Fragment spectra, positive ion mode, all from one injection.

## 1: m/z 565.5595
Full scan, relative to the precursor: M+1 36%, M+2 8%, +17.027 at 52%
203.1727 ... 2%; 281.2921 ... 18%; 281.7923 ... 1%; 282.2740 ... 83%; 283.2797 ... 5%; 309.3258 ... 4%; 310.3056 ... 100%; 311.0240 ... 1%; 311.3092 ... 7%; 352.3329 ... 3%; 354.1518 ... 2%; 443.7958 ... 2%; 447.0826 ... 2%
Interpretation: Ion formula probably C36H73N2O2+. This spectrum alone may not be enough to confirm it. Some main peaks are unassigned, so the spectrum may be mixed. RT 13.1 min. CE 43.

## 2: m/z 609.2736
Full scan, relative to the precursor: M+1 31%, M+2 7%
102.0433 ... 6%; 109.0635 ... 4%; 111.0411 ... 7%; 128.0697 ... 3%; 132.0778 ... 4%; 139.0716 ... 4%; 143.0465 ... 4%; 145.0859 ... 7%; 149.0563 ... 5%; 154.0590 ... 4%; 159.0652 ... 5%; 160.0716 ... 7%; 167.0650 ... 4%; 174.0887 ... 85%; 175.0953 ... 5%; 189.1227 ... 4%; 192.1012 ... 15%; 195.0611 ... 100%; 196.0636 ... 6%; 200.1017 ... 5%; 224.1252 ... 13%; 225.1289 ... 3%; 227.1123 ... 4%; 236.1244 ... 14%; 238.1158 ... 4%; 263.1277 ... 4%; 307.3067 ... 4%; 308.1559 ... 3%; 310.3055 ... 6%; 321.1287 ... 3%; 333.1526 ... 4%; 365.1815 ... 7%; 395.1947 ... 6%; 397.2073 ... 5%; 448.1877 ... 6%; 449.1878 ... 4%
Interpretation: Ion formula C33H41N2O9+; adduct and structure open. A better scan would help confirm this. RT 13.1 min. CE 46.

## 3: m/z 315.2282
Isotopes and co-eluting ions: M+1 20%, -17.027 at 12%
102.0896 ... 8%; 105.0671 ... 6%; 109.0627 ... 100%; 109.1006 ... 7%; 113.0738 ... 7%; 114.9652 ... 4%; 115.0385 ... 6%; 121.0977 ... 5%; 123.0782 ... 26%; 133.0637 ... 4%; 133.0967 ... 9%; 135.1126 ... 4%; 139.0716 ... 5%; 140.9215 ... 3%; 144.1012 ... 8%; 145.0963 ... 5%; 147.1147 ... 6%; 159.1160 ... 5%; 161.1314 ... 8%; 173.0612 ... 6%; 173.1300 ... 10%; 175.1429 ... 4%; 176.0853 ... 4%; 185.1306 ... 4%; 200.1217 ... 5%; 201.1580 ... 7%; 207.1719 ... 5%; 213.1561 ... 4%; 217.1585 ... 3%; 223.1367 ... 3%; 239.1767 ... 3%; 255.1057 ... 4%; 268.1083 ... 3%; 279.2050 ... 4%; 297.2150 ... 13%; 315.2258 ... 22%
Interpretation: Ion formula C21H31O2+; adduct and structure open. A better scan would help confirm this. Some main peaks are unassigned, so the spectrum may be mixed. RT 13.1 min. CE 23.

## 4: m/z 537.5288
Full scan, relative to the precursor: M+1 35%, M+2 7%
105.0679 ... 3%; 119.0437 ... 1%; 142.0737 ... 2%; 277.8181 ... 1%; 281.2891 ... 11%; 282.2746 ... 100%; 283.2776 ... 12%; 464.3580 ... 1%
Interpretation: Ion formula C34H69N2O2+; adduct and structure open. A better scan would help confirm this. Some main peaks are unassigned, so the spectrum may be mixed. RT 13.2 min. CE 41.

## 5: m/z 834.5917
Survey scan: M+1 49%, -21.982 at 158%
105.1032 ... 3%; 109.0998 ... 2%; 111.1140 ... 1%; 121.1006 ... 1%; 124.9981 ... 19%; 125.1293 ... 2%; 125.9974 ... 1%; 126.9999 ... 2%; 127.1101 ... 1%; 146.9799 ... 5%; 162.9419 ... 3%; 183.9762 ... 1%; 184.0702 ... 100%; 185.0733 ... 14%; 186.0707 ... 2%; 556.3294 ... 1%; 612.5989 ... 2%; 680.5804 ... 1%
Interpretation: Ion formula C48H85NO8P+; adduct and structure open. A better scan would help confirm this. RT 13.2 min. CE 64.3.

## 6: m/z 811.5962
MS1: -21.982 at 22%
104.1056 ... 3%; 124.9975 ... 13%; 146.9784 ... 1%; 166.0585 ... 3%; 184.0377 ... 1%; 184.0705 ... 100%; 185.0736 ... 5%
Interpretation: Ion formula C46H85NO8P+; adduct and structure open. Likely class: Glycerophospholipids. The selected precursor is its M+1 isotope peak. Estimated probability 0.94. RT 13.2 min. CE 62.

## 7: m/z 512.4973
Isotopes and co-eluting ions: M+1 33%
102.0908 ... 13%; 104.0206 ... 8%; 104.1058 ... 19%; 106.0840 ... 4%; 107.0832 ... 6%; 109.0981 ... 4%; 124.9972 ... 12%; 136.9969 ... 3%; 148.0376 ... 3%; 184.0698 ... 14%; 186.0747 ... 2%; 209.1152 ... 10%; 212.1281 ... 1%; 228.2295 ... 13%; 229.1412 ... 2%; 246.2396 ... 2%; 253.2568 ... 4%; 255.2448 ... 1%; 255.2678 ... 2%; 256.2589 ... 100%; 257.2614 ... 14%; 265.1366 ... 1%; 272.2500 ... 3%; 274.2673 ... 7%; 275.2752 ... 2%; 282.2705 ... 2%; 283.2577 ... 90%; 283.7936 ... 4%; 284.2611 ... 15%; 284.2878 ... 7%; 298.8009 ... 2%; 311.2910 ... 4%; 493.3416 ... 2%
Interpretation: Small ions: 104.1058 C5H14NO+, 102.0908 C5H12NO+. Possible markers: 104.1058 (choline). Formula: undetermined. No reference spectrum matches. RT 13.3 min. CE 39.

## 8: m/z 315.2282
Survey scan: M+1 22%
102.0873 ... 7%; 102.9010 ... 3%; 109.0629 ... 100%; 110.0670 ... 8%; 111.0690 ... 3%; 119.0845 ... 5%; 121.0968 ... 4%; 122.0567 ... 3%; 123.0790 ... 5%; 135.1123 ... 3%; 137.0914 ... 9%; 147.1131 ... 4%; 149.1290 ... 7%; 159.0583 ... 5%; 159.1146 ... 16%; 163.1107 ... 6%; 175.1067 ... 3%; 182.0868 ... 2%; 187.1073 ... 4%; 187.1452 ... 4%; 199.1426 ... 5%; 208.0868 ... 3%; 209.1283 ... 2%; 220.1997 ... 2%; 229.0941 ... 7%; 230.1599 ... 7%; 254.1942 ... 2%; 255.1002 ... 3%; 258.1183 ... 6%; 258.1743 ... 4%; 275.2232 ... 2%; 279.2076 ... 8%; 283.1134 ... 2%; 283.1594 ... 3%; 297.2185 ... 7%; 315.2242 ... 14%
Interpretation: Ion formula probably C21H31O2+. Likely class: Steroids and steroid derivatives. Estimated probability 0.66. RT 13.3 min. CE 23.
Peaks: 297.2185 C21H29O+ loss of H2O | 279.2076 C21H27+ loss of 2 H2O | 163.1107 C11H15O+ | 159.1146 C12H15+ | 123.0790 C8H11O+ | 119.0845 C9H11+ | 109.0629 C7H9O+

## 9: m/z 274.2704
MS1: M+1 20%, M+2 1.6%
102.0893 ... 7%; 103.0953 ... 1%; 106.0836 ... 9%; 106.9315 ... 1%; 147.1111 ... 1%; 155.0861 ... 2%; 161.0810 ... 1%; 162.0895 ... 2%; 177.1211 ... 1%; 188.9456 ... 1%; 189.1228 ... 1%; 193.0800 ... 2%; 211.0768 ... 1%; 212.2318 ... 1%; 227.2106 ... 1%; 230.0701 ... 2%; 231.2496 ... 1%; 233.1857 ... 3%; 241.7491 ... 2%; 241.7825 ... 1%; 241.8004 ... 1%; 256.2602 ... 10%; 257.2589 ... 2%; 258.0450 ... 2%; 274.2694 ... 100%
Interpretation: Mass differences fit H2O to 256.2602. Formula: undetermined. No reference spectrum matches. RT 13.3 min. CE 19.

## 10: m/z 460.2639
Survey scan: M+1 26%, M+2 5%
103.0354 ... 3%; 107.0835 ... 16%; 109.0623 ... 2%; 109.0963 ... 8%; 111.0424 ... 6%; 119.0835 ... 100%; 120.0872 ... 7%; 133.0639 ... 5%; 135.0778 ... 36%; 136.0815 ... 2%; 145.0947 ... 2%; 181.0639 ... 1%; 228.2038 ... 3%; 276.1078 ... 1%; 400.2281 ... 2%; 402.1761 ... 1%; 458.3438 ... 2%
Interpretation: Ion formula C26H38NO6+; adduct and structure open. A better scan would help confirm this. Some main peaks are unassigned, so the spectrum may be mixed. RT 13.3 min. CE 34.

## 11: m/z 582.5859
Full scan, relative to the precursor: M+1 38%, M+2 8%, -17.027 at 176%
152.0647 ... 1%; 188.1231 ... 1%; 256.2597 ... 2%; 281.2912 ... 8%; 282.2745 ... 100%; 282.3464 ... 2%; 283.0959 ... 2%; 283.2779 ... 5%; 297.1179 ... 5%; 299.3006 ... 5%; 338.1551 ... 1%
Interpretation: Ion formula C36H76N3O2+; adduct and structure open. This ion alone may not settle the call. Some main peaks are unassigned, so the spectrum may be mixed. RT 13.3 min. CE 44.

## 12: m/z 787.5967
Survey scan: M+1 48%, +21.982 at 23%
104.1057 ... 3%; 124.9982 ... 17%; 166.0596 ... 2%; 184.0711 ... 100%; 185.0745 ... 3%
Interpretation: Ion formula C44H85NO8P+; adduct and structure open. The selected precursor is its M+1 isotope peak. Estimated probability 0.96. RT 13.4 min. CE 61.

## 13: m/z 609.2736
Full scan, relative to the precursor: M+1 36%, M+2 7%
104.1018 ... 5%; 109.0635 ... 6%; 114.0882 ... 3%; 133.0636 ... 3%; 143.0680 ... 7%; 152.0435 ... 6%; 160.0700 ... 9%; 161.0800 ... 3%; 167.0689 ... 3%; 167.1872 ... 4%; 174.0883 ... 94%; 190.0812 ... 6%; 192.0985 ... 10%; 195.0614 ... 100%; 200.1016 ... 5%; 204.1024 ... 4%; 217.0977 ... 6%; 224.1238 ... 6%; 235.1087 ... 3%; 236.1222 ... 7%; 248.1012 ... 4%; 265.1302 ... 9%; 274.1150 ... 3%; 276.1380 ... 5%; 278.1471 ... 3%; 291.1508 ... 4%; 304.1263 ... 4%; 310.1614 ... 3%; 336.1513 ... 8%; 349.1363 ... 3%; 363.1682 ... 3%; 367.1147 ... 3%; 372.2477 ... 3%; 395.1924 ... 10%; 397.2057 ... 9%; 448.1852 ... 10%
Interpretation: Ion formula C33H41N2O9+; adduct and structure open. Estimated probability 1.00. RT 13.4 min. CE 46.
Peaks: 448.1852 C30H26NO3+ | 395.1924 C23H27N2O4+ | 265.1302 C17H17N2O+ | 109.0635 C7H9O+

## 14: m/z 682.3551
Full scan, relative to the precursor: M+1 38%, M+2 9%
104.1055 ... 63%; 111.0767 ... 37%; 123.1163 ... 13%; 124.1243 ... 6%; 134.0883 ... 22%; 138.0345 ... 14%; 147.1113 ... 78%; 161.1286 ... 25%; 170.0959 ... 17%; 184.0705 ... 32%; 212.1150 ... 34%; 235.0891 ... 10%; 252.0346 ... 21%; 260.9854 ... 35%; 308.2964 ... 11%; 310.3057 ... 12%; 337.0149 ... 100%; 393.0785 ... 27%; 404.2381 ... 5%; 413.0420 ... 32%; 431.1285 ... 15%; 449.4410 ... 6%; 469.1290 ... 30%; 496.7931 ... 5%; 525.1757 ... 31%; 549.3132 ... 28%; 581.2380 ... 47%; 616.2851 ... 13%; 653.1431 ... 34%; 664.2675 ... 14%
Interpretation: Small ions: 170.0959 C12H12N+, 147.1113 C6H15N2O2+, 123.1163 C9H15+, 104.1055 C5H14NO+. Possible markers: 104.1055 (choline). Formula: undetermined. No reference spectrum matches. RT 13.4 min. CE 52.

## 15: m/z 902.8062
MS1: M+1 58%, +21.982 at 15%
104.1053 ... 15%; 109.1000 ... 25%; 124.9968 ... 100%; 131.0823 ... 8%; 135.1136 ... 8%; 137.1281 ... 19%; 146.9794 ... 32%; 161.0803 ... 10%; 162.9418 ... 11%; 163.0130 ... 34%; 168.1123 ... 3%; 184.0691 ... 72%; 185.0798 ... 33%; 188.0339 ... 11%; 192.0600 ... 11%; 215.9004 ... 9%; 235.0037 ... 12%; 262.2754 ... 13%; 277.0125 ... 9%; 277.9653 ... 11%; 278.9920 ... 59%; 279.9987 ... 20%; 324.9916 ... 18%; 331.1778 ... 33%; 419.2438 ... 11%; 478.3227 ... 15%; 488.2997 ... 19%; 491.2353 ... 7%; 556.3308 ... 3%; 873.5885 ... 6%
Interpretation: Ion formula C57H108NO6+; adduct and structure open. A better scan would help confirm this. RT 13.5 min. CE 70.

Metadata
Source: Homo sapiens
Mass spectrometer: Agilent 6550 QTOF
Material: follicular fluid
Method: RPLC positive mode
This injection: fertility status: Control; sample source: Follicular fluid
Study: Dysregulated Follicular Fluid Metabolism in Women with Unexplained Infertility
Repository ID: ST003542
